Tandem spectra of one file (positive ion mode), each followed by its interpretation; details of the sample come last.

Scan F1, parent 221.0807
70.921 39
90.879 47
90.885 32
90.903 62
90.912 44
90.922 74
90.927 33
90.949 45
90.961 49
90.968 47
90.993 30
91.007 44
91.032 40
91.048 31
126.963 49
126.983 66
127.026 50
127.079 36
143.024 45
161.132 31
162.067 48
177.055 40 C10H9O3+ (loss of C2H4O)
178.061 36
189.054 171 C11H9O3+ (loss of CH4O)
189.790 46
189.840 42
189.913 50
189.992 31
190.062 565 C11H10O3+•
191.033 576 C10H7O4+ (loss of C2H6)
191.071 56 C11H11O3+ (loss of CH2O)
193.085 999 C11H13O3+ (loss of CO)
200.774 58
203.142 52
206.057 522 C11H10O4+•
Call: [M+H-H2O]+ of C12H14O5; best candidate, uncertain: 3,4,5-Trimethoxycinnamic acid, COc1cc(C=CC(=O)O)cc(OC)c1OC. Likely class: Cinnamic acids and derivatives. Confidence 0.61. RT = 6.3 min.
Possible structures for C12H14O5 [M+H-H2O]+ (probability): 3,4,5-Trimethoxycinnamic acid, COc1cc(C=CC(=O)O)cc(OC)c1OC (0.61); (4,5,6-trimethoxy-1-benzofuran-2-yl)methanol, COc1cc2oc(CO)cc2c(OC)c1OC (0.04); 3-(2,3,6-trimethoxyphenyl)prop-2-enoic acid, COc1ccc(OC)c(OC)c1C=CC(=O)O (0.03); something else (0.32)

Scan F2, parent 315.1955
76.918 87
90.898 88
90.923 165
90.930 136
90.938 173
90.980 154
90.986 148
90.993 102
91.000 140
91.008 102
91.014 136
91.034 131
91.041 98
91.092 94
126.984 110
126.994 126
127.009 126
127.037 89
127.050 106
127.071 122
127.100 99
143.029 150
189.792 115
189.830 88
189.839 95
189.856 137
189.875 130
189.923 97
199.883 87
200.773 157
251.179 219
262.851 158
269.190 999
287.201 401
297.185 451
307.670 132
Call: The ion is C20H27O3+. Some main peaks are unassigned, so the spectrum may be mixed. RT = 6.3 min

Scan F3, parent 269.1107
70.921 92
76.923 70
90.860 112
90.869 154
90.874 191
90.885 84
90.896 147
90.904 71
90.923 159
90.941 126
90.960 125
90.966 120
90.991 89 C2N2NaO+ (loss of C8H18O4)
126.833 79
126.860 90
126.874 150
126.883 70
126.895 63
126.900 70
126.912 126
126.944 67
126.957 167
127.004 66
127.022 105
143.038 148
154.083 999 C6H13NNaO2+ (loss of C4H5NO3)
156.026 976 C4H7NNaO4+ (loss of C6H11NO)
156.985 123 C2H2N2NaO5+ (loss of C8H16)
189.826 90
189.869 62
191.773 181
196.095 89
199.878 102
200.772 165
252.084 629 C10H15NNaO5+ (loss of NH3)
262.840 78
Call: Ion formula probably C10H18N2NaO5+. Likely class: Carboxylic acids and derivatives. Confidence 0.58. RT = 3.3 min.
Possible structures for C10H18N2O5 [M+Na]+ (probability): aspartylleucine, CC(C)CC(NC(=O)C(N)CC(=O)O)C(=O)O (0.15); beta-Aspartylleucine, CC(C)CC(NC(=O)CC(N)C(=O)O)C(=O)O (0.09); something else (0.76)

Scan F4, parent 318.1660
76.920 55
90.861 106
90.870 81
90.875 52
90.893 75
90.904 45
90.918 83
90.935 44
90.942 63
90.949 82
90.960 38
90.967 48
90.974 73
90.985 44
90.998 49
126.856 51
126.877 50
126.887 52
126.903 94
126.946 74
126.954 71
126.980 48
126.998 65
127.040 62
143.033 83
156.980 45
189.774 46
189.793 40
189.822 41
199.882 49
200.772 111
201.123 612 C9H17N2O3+ (loss of C4H7NO3)
229.118 999 C10H17N2O4+ (loss of C3H7NO2)
262.844 106
300.156 143
307.679 63
Call: Likely formula C13H23N3O6 ([M+H]+, ion C13H24N3O6+). Confidence 0.74. RT = 3.1 min

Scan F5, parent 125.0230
69.033 40 C4H5O+ (loss of C2O2)
70.921 37
79.017 167 C5H3O+ (loss of CH2O2)
79.053 47
90.866 33
90.888 33
90.902 82
90.910 74
90.917 59
90.924 67
90.928 74
90.934 37
90.942 79
90.952 36
90.960 47
90.967 42
90.985 61
91.010 45
91.014 39
91.020 31
91.104 31
97.028 999 C5H5O2+ (loss of CO)
97.064 90
107.085 45
Call: Likely formula C6H4O3 ([M+H]+, ion C6H5O3+). Confidence 0.78. RT = 5.5 min

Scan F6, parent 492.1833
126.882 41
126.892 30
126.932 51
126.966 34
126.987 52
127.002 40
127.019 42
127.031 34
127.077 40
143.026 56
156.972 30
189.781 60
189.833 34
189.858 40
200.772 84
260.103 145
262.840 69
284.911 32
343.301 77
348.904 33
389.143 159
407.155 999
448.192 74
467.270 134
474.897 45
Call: Candidate ion formulas, none certain: C17H35NO13P+, score 0.11. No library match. RT = 2.7 min

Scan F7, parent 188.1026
70.921 65
76.924 47
84.080 999 C5H10N+ (loss of C2H4N2O3)
85.065 159 C5H9O+ (loss of C2H5N3O2)
90.860 78
90.864 54
90.889 140
90.904 120
90.911 77
90.930 87
90.941 89
90.949 59
90.954 60
90.968 66
90.985 67
90.990 87
91.010 66
91.016 72
91.036 47
102.091 66 C5H12NO+ (loss of C2H2N2O2)
126.926 46
126.935 102
126.948 71
126.976 78
127.000 88
127.021 85
127.050 70 C5H7N2O2+ (loss of C2H7NO)
127.091 62
127.133 63
128.070 62 C6H10NO2+ (loss of CH4N2O)
142.086 83
143.041 73
144.113 373 C6H14N3O+ (loss of CO2)
146.080 81 C6H12NO3+ (loss of CH2N2)
156.989 58
170.080 68
Call: Likely formula C7H13N3O3 ([M+H]+, ion C7H14N3O3+). Confidence 0.71. RT = 1.0 min

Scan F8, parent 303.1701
180.101 999 C10H14NO2+ (loss of C7H9NO)
215.115 368
216.099 120
261.121 125
285.121 39
Call: Likely formula C17H22N2O3 ([M+H]+, ion C17H23N2O3+). Confidence 0.83. RT = 6.7 min

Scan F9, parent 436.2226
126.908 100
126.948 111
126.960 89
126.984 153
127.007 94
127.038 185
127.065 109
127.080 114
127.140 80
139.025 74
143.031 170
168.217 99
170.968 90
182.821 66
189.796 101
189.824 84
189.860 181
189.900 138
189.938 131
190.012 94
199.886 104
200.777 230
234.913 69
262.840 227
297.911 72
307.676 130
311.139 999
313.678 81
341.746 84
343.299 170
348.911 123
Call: Ion formula probably C25H30N3O4+. Some main peaks are unassigned, so the spectrum may be mixed. RT = 8.3 min

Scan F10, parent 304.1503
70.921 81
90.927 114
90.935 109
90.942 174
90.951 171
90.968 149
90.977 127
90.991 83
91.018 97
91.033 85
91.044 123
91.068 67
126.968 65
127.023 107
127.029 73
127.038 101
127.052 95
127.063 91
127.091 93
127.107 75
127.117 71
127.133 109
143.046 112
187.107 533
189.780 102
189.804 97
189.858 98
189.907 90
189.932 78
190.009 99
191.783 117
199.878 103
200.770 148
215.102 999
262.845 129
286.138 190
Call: Ion formula probably C12H22N3O6+. RT = 1.6 min

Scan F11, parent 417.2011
126.997 44
127.034 52
127.039 54 C6H7O3+
127.061 34
127.083 41
127.104 71
127.124 54
127.157 46
143.048 32
143.067 30
173.081 32
189.829 40
189.845 45
189.862 74
189.907 71
189.957 49
190.030 59
190.108 33
190.180 33
199.888 44
200.780 81
262.840 55
292.117 999 C15H18NO5+ (loss of C7H11NO)
303.170 360 C17H23N2O3+ (loss of C5H6O3)
313.810 45
313.946 41
341.728 44
343.164 73 C19H23N2O4+ (loss of C3H6O2)
343.302 67
348.908 43
353.232 58
Call: Ion formula probably C22H29N2O6+. Confidence 0.58. RT = 7.4 min

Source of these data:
Sample origin: Homo sapiens
Mass spectrometer: LTQ Orbitrap
Run details: method: positive ionization, DDA, LTQ Orbitrap; treatment: blueberry (Vaccinium corymbosum) supplement; material: urine; time: 48 h
Data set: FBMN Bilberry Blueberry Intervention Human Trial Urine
Tags: Metabolomics, Clinical trial, Human Urine, High Resolution LC-MS
Repository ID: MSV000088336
